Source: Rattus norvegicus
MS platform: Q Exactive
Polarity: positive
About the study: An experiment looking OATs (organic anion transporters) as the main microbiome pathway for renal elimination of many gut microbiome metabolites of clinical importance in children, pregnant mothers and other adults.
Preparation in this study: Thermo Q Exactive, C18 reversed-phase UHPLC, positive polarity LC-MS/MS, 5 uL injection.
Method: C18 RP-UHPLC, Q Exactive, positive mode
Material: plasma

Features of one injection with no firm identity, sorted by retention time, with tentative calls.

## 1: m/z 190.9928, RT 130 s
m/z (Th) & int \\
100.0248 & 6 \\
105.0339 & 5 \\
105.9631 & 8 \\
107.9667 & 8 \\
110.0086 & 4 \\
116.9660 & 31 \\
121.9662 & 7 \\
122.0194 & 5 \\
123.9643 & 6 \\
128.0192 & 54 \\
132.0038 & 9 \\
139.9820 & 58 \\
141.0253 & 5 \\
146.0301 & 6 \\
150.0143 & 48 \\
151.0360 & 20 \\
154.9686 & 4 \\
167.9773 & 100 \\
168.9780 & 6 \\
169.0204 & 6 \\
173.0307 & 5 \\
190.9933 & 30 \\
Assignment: Likely inorganic or metal-containing ion. A better scan would help confirm this.

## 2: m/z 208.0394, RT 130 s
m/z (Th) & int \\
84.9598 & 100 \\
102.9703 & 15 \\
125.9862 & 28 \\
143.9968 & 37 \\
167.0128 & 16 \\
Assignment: Likely calcium adduct ion: CaC7H10N3O2+.

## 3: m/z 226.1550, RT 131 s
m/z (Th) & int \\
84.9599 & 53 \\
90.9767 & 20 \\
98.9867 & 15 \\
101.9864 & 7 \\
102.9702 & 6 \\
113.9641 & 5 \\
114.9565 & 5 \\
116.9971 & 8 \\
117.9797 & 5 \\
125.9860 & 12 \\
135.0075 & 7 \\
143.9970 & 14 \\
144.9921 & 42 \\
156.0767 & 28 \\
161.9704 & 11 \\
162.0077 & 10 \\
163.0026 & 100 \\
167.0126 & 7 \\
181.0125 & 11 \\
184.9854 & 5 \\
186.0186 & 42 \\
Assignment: Ion formula probably C11H20N3O2+. A better scan would help confirm this. Some main peaks are unassigned, so the spectrum may be mixed.

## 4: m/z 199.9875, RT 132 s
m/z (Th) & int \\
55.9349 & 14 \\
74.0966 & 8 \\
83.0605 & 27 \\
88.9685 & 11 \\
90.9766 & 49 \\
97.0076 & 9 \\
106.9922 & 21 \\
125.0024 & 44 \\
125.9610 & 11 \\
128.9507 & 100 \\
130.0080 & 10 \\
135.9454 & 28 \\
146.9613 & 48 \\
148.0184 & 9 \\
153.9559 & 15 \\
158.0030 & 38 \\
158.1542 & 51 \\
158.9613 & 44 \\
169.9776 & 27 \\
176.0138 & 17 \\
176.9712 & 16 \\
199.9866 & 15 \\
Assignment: Likely iron adduct ion: FeC5H8N2O3+.

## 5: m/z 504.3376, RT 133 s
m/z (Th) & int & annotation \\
51.9761 & 5 &  \\
87.0442 & 8 & C4H7O2+ \\
89.0597 & 100 & C4H9O2+ \\
130.0038 & 6 &  \\
133.0860 & 89 & C6H13O3+ \\
134.0892 & 7 &  \\
177.1122 & 26 & C8H17O4+ \\
186.1772 & 6 &  \\
459.2768 & 26 &  \\
504.3407 & 8 & C22H50NO11+ precursor \\
Assignment: [M+NH4]+ of C22H46O11; best candidate, uncertain: CCOCCOCCOCCOCCOCCOCCOCCOCCOCCOCCO.
Chance of each structure for C22H46O11 [M+NH4]+: 0.63 CCOCCOCCOCCOCCOCCOCCOCCOCCOCCOCCO | 0.03 OCCOCCOCCOCCOCCCCOCCOCCOCCOCCOCCO | 0.34 something else

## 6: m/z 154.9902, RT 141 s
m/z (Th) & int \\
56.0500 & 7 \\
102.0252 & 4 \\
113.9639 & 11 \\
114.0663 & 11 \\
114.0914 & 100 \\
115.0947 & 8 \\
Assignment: Formula: undetermined. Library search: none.

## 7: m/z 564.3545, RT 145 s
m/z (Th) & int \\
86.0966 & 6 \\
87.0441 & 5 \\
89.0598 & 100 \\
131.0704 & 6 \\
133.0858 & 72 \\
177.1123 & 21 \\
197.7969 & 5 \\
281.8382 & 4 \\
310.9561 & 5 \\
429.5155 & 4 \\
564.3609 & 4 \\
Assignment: Small ions: 133.0858 C6H13O3+, 131.0704 C6H11O3+, 89.0598 C4H9O2+, 87.0441 C4H7O2+, 86.0966 C5H12N+. Formula candidates: C31H50NO8+ 0.12. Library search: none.

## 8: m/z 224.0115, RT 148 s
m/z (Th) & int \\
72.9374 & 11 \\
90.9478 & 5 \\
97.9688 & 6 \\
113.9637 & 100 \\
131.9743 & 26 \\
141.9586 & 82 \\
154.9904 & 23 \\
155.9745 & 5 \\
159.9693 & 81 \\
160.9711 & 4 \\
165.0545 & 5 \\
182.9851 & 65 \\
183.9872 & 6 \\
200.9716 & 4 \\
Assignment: Likely inorganic or metal-containing ion.

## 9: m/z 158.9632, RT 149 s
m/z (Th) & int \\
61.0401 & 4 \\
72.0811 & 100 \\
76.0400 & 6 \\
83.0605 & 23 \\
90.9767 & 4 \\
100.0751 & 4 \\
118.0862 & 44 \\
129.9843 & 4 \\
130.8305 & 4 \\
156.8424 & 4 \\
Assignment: Formula: undetermined. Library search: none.

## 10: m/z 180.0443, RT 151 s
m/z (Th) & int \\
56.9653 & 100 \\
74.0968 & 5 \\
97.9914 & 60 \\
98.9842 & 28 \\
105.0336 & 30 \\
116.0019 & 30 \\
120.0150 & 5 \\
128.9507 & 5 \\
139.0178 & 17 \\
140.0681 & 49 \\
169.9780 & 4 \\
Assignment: Likely calcium adduct ion: CaC6H10N3O+. A better scan would help confirm this.

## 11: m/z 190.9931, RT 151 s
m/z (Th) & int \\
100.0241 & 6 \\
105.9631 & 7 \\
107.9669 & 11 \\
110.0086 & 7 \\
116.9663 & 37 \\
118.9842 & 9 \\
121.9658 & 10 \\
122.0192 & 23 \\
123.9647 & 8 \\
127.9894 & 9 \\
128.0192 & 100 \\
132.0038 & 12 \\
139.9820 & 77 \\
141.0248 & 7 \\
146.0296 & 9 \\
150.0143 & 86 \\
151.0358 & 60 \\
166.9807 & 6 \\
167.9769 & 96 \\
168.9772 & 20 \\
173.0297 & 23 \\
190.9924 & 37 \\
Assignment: Likely inorganic or metal-containing ion. A better scan would help confirm this.

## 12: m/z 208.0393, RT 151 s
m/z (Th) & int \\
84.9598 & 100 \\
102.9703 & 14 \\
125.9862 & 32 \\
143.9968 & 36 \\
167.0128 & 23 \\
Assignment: Likely calcium adduct ion: CaC7H10N3O2+.

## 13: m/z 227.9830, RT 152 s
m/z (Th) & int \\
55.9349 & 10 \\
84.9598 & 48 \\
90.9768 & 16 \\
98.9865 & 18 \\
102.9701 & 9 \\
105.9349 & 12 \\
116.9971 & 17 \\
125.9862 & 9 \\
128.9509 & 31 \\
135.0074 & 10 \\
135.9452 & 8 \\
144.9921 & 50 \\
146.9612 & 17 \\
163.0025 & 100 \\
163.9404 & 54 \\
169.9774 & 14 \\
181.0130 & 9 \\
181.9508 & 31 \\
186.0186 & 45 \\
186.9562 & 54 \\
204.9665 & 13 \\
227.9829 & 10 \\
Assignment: Likely inorganic or metal-containing ion.

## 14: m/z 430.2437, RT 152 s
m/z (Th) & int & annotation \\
81.0700 & 7 & C6H9+ \\
84.0808 & 5 & C5H10N+ tetrahydropyridinium (piperidine type) \\
102.0912 & 6 & C5H12NO+ \\
115.0389 & 9 & C5H7O3+ (*C(=O)CCC(=O)OC) \\
123.1169 & 24 & C9H15+ \\
159.0652 & 24 & C7H11O4+ (*CCOC(=O)CCC(=O)OC) \\
176.0924 & 5 & C7H14NO4+ \\
216.1232 & 100 & C10H18NO4+ \\
217.1263 & 12 &  \\
430.2436 & 36 & C21H36NO8+ precursor \\
Assignment: Likely COC(=O)CCC(=O)OCCN1C(C)(C)CC(OC(=O)CCC(=O)OC)CC1(C)C (C21H35NO8, [M+H]+).
Chance of each structure for C21H35NO8 [M+H]+: 0.78 COC(=O)CCC(=O)OCCN1C(C)(C)CC(OC(=O)CCC(=O)OC)CC1(C)C | 0.22 something else

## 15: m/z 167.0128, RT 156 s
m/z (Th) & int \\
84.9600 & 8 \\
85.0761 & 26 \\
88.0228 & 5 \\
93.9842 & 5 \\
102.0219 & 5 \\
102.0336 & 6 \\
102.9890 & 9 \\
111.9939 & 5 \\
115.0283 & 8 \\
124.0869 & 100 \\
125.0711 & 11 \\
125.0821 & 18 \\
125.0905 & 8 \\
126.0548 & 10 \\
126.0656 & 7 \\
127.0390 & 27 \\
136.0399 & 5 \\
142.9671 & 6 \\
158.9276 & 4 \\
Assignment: Small ions: 102.0336 C7H4N+. Formula: undetermined. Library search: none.

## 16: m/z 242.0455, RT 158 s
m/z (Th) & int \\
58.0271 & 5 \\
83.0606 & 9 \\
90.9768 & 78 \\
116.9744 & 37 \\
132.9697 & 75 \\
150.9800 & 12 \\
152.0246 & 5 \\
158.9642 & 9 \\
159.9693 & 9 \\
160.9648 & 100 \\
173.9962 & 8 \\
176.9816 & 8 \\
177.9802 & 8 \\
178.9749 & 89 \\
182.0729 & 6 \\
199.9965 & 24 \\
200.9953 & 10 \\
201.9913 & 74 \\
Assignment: Likely inorganic or metal-containing ion.

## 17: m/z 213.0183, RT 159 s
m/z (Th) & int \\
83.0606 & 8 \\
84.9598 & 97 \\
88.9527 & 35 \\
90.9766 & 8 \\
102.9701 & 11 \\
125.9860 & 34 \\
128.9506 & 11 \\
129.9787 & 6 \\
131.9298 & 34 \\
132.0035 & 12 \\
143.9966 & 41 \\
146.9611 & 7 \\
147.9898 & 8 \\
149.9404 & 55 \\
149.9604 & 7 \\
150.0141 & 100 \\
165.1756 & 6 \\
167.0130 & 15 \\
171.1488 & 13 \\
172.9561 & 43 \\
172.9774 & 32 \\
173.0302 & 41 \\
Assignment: Precursor loses CH2O2 to 167.0130. Formula: undetermined. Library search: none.

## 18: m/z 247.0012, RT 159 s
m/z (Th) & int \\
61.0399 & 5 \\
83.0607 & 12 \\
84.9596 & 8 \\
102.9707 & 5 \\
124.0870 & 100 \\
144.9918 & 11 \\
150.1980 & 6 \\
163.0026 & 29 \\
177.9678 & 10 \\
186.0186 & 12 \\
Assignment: Formula: undetermined. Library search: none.

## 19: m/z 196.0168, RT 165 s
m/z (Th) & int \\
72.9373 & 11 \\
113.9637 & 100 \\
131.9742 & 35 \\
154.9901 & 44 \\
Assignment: Likely inorganic or metal-containing ion.

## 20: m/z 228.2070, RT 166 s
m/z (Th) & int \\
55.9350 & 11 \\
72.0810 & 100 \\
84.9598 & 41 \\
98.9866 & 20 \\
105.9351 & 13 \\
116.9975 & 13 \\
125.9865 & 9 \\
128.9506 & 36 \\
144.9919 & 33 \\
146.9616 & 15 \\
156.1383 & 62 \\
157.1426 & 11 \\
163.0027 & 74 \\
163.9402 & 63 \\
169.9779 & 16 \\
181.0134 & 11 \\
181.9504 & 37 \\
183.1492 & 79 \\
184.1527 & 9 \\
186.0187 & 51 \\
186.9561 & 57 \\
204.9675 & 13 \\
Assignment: Ion formula probably C12H26N3O+. The call may need more than this one scan. Some main peaks are unassigned, so the spectrum may be mixed.

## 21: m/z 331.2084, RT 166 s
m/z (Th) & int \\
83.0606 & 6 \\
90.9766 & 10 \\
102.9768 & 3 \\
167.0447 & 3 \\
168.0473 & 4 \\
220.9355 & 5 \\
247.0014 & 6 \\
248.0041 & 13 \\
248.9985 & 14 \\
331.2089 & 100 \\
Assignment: Ion formula probably C15H32NaO6+. Another ion of the same compound would help confirm this.

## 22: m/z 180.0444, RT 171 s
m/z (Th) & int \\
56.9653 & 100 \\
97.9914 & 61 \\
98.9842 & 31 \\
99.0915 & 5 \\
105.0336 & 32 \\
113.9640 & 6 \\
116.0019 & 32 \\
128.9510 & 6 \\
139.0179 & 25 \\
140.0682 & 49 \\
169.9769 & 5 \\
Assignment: Likely calcium adduct ion: CaC6H10N3O+.
